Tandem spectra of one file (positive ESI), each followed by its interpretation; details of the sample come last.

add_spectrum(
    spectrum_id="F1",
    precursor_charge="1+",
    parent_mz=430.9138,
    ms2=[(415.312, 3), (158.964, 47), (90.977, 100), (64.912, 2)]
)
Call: Likely inorganic or metal-containing ion. RT 627 s.

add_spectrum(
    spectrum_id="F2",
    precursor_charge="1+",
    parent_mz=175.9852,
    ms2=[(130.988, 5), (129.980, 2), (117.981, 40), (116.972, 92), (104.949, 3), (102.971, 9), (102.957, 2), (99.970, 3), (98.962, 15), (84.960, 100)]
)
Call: Likely inorganic or metal-containing ion. RT 627 s.

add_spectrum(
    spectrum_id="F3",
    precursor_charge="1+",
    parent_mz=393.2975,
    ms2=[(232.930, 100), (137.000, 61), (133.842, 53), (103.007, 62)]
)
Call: Tentative composition C22H42NaO4+. Much of the strong signal is not assigned to this ion. RT 627 s.

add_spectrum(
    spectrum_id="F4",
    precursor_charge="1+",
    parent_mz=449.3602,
    ms2=[(449.361, 100, "C26H50NaO4+ (precursor)"), (382.826, 4), (309.203, 40, "C16H30NaO4+"), (236.875, 4), (208.948, 4), (167.012, 4), (112.889, 4), (90.977, 7), (81.883, 3), (71.011, 4), (64.923, 3), (55.901, 3), (55.040, 3)]
)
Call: Ion C26H50NaO4+, likely [M+Na]+ of C26H50O4; structure open. This scan alone may not settle the call. RT 628 s.
Ranked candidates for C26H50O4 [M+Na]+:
bis(8-methylnonyl) hexanedioate, CC(C)CCCCCCCOC(=O)CCCCC(=O)OCCCCCCCC(C)C: 8%
didecyl hexanedioate, CCCCCCCCCCOC(=O)CCCCC(=O)OCCCCCCCCCC: 4%
bis(2-propylheptyl) hexanedioate, CCCCCC(CCC)COC(=O)CCCCC(=O)OCC(CCC)CCCCC: 3%
none of these: 85%

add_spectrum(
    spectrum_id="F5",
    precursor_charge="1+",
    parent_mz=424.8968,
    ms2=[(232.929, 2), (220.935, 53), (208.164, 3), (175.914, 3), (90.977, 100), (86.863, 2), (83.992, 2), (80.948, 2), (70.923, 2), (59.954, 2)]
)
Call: Likely inorganic or metal-containing ion. This scan alone may not settle the call. RT 628 s.

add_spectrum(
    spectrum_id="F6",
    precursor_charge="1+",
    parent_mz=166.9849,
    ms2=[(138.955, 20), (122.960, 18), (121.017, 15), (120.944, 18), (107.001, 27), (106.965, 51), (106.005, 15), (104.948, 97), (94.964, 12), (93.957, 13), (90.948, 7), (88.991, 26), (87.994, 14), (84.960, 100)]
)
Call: Likely inorganic or metal-containing ion. RT 628 s.

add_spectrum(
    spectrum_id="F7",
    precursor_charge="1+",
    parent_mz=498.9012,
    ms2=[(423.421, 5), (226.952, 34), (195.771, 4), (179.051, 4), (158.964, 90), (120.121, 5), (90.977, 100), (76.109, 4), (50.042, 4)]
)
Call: Likely salt cluster ion: C7H3O10F6Na6+. RT 629 s.

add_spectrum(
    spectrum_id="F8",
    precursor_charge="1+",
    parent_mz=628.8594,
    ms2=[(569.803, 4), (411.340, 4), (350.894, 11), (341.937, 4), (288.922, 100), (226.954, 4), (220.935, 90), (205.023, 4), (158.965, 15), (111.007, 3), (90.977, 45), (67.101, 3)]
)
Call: Likely inorganic or metal-containing ion. RT 629 s.

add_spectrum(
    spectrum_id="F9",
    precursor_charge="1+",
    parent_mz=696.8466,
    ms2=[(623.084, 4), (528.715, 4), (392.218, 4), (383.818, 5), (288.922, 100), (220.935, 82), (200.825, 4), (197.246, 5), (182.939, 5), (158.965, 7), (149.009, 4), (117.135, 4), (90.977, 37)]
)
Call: Likely inorganic or metal-containing ion. RT 629 s.

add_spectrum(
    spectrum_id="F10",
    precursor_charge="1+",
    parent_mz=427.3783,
    ms2=[(232.930, 4), (197.039, 3), (182.074, 3), (147.065, 29, "C6H11O4+"), (143.071, 3), (129.055, 96, "C6H9O3+"), (122.138, 3), (111.044, 100, "C6H7O2+"), (101.061, 93, "C5H9O2+"), (90.977, 11), (85.102, 4, "C6H13+"), (85.099, 3), (83.050, 6, "C5H7O+"), (73.942, 3)]
)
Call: Ion C26H51O4+, likely [M+H]+ of C26H50O4; structure open. Likely class: Fatty Acyls. RT 630 s.
Ranked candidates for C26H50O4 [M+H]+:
bis(8-methylnonyl) hexanedioate, CC(C)CCCCCCCOC(=O)CCCCC(=O)OCCCCCCCC(C)C: 21%
didecyl hexanedioate, CCCCCCCCCCOC(=O)CCCCC(=O)OCCCCCCCCCC: 8%
bis(5-methyl-2-propan-2-ylhexyl) hexanedioate, CC(C)CCC(COC(=O)CCCCC(=O)OCC(CCC(C)C)C(C)C)C(C)C: 3%
none of these: 68%

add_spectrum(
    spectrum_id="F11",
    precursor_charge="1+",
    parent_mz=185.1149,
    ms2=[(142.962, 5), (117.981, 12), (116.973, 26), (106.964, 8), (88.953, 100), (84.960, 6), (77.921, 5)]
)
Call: Likely inorganic or metal-containing ion. RT 630 s.

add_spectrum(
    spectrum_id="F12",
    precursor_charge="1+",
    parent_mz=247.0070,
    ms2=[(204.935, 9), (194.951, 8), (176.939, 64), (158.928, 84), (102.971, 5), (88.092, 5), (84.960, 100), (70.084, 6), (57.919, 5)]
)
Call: Likely inorganic or metal-containing ion. RT 631 s.

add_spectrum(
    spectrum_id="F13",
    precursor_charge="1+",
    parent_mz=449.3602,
    ms2=[(449.361, 100, "C26H50NaO4+ (precursor)"), (402.961, 2), (309.204, 31, "C16H30NaO4+"), (300.888, 2), (269.015, 2), (260.933, 2), (225.993, 2), (223.242, 2, "C16H31+"), (105.005, 2), (90.977, 8), (74.017, 2), (66.887, 2)]
)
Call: Ion C26H50NaO4+, likely [M+Na]+ of C26H50O4; structure open. This scan alone may not settle the call. RT 631 s.
Ranked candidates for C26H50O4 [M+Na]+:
bis(8-methylnonyl) hexanedioate, CC(C)CCCCCCCOC(=O)CCCCC(=O)OCCCCCCCC(C)C: 22%
bis(2-propylheptyl) hexanedioate, CCCCCC(CCC)COC(=O)CCCCC(=O)OCC(CCC)CCCCC: 12%
bis(2-ethyloctyl) hexanedioate, CCCCCCC(CC)COC(=O)CCCCC(=O)OCC(CC)CCCCCC: 4%
bis(5-methyl-2-propan-2-ylhexyl) hexanedioate, CC(C)CCC(COC(=O)CCCCC(=O)OCC(CCC(C)C)C(C)C)C(C)C: 4%
none of these: 58%

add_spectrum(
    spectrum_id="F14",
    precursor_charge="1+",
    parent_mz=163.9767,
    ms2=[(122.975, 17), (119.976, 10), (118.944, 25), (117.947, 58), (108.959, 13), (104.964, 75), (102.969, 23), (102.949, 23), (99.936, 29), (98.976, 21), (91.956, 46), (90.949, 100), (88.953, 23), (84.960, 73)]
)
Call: Likely inorganic or metal-containing ion. RT 631 s.

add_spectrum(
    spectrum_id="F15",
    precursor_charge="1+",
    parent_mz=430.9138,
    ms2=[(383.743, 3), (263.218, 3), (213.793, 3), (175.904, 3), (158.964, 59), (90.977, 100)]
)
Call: Likely inorganic or metal-containing ion. RT 632 s.

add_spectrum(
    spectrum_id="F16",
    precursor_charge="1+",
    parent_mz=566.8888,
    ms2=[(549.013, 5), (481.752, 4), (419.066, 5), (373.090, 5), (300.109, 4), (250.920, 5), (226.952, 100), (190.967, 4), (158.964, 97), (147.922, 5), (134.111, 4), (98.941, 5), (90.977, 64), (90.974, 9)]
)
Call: Likely inorganic or metal-containing ion. RT 632 s.

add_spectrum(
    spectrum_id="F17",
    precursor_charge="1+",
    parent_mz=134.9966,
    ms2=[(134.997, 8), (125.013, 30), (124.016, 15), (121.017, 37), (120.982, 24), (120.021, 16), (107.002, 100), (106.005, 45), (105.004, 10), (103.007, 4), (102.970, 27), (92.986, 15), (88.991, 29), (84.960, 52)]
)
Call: Likely calcium adduct ion: CaC2H7O4+. RT 632 s.

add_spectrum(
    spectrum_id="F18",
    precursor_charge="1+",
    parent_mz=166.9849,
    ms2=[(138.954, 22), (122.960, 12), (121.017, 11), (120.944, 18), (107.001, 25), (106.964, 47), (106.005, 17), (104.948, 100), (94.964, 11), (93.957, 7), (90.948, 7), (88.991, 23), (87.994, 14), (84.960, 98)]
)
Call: Likely inorganic or metal-containing ion. RT 633 s.

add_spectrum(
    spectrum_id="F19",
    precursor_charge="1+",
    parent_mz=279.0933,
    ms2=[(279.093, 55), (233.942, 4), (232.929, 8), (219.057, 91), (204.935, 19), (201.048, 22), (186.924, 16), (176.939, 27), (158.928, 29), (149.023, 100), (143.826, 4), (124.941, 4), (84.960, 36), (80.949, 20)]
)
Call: Ion formula C18H16OP+; adduct and structure open. Much of the strong signal is not assigned to this ion. RT 633 s.

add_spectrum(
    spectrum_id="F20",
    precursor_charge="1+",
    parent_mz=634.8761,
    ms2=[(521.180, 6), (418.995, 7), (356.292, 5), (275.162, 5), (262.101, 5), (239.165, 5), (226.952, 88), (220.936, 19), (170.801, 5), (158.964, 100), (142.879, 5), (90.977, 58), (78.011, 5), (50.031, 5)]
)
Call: Likely inorganic or metal-containing ion. RT 633 s.

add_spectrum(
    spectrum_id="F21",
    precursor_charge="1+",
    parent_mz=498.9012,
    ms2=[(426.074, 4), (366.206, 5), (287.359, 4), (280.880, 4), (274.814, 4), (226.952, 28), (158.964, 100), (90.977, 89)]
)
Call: Likely salt cluster ion: C7H3O10F6Na6+. RT 634 s.

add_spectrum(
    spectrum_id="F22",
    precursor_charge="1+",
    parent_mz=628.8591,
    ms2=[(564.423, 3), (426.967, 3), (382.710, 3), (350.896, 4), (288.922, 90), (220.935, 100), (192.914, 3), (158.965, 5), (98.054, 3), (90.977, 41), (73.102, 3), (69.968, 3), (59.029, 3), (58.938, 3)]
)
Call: Likely inorganic or metal-containing ion. RT 634 s.

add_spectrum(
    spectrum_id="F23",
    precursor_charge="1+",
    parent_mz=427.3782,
    ms2=[(408.808, 1), (210.092, 1), (147.065, 26, "C6H11O4+"), (143.071, 5), (130.059, 2), (129.055, 100, "C6H9O3+"), (112.048, 2), (111.044, 98, "C6H7O2+"), (101.060, 90, "C5H9O2+"), (90.977, 4), (85.102, 8, "C6H13+"), (83.050, 7, "C5H7O+")]
)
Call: Ion C26H51O4+, likely [M+H]+ of C26H50O4; structure open. Likely class: Fatty Acyls. RT 635 s.
Ranked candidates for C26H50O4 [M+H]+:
bis(8-methylnonyl) hexanedioate, CC(C)CCCCCCCOC(=O)CCCCC(=O)OCCCCCCCC(C)C: 21%
didecyl hexanedioate, CCCCCCCCCCOC(=O)CCCCC(=O)OCCCCCCCCCC: 8%
bis(5-methyl-2-propan-2-ylhexyl) hexanedioate, CC(C)CCC(COC(=O)CCCCC(=O)OCC(CCC(C)C)C(C)C)C(C)C: 3%
none of these: 68%

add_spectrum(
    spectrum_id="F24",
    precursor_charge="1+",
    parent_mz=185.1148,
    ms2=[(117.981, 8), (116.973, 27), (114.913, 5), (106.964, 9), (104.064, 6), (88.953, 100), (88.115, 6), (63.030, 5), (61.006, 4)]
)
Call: Likely inorganic or metal-containing ion. RT 635 s.

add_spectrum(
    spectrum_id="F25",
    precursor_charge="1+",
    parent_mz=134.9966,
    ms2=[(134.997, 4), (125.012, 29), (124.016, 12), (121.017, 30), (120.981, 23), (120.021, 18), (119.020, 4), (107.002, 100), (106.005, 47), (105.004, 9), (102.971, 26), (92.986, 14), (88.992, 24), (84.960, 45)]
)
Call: Likely calcium adduct ion: CaC2H7O4+. RT 636 s.

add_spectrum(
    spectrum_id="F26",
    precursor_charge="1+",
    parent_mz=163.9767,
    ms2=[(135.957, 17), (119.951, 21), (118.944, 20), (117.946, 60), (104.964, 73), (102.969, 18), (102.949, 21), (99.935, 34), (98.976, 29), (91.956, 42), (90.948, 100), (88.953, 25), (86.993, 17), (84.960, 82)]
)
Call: Likely inorganic or metal-containing ion. RT 636 s.

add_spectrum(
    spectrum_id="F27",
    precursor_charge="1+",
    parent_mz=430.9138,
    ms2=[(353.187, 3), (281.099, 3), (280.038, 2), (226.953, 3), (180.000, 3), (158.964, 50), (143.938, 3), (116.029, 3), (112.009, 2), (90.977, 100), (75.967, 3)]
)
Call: Likely salt cluster ion: C6H6O12Na7+. RT 637 s.

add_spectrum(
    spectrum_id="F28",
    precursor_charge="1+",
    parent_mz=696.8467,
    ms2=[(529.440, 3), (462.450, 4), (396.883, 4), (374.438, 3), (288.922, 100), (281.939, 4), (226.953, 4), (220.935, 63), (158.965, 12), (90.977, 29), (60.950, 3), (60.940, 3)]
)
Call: Likely inorganic or metal-containing ion. RT 637 s.

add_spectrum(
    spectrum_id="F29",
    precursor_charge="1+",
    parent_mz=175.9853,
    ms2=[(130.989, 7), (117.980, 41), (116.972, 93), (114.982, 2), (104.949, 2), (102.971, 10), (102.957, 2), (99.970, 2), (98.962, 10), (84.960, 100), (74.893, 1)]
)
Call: Likely inorganic or metal-containing ion. RT 638 s.

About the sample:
Mass spectrometer: Thermo Fusion
Run type: standard
Material: metabolite standards
Project: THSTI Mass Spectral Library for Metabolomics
